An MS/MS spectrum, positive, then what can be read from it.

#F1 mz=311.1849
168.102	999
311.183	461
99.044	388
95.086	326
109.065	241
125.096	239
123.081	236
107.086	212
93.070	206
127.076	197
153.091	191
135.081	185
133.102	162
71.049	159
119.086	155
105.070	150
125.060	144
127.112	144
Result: Ion formula probably C17H27O5+. A better scan would help confirm this. Retention 3.0 min.

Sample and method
Source: Homo sapiens
Mass spectrometer: Q Exactive
Study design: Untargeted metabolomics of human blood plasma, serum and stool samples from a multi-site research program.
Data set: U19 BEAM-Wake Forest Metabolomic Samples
